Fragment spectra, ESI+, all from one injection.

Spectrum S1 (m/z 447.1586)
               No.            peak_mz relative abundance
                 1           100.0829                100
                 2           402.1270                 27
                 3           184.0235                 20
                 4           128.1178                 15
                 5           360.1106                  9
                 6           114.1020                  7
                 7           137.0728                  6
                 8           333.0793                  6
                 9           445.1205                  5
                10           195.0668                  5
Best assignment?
Low-mass fragments fit 128.1178 C6H14N3+, 114.1020 C5H12N3+. Elutes at 60 s.

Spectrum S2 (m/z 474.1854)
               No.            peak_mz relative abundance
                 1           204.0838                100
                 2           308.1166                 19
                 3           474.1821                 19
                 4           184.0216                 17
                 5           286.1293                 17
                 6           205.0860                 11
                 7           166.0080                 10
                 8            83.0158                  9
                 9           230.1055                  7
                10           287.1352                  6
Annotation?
Tentative formulas, best first: C21H29N3NaO8+ (score 0.19, explains 84%). Elutes at 107 s.

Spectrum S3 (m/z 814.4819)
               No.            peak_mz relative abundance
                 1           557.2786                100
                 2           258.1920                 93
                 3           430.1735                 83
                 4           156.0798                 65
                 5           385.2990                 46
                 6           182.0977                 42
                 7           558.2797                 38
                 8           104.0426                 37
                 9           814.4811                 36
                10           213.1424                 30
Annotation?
Unassigned. Elutes at 126 s.

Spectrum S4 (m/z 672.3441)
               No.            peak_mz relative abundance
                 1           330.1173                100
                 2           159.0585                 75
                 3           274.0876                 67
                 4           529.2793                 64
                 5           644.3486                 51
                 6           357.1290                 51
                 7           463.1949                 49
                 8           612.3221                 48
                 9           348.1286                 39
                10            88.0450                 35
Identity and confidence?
Losses from the precursor: CO to 644.3486, C2H4O2 to 612.3221. Elutes at 118 s.

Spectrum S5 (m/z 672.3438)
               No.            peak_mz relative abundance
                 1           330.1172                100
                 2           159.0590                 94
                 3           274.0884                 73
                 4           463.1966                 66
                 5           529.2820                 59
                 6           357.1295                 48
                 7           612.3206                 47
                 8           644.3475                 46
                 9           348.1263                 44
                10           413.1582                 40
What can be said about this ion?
Losses from the precursor: CO to 644.3475, C2H4O2 to 612.3206. Elutes at 117 s.

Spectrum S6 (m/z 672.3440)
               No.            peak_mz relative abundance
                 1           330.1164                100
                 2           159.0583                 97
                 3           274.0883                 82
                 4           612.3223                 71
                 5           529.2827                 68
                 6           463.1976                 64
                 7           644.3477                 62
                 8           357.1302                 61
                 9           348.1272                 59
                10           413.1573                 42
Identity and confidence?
Losses from the precursor: CO to 644.3477, C2H4O2 to 612.3223. Elutes at 114 s.

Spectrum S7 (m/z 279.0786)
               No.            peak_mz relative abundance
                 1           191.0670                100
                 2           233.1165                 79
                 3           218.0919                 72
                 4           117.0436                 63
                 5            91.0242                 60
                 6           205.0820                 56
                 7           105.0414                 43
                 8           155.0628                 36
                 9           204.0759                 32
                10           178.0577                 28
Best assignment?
Unassigned. Elutes at 21 s.

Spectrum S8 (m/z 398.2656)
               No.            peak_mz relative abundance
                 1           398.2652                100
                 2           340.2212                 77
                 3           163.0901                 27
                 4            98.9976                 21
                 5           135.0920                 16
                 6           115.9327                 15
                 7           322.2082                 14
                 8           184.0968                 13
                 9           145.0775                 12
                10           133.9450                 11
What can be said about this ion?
Low-mass fragments fit 135.0920 C8H11N2+. Elutes at 82 s.

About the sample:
Species: Moorena bouillonii
Mass spectrometer: impact HD
Run details: latitude and longitude as deposited: 5.88 N, 162.10 W; extract: dichloromethane-methanol (2:1); shrimp association: shrimp; material: cyanobacterial biomass; setting: Palmyra Atoll
Data set: Moorena bouillonii extracts
Keywords: Cyanobacterium, Moorena bouillonii
Repository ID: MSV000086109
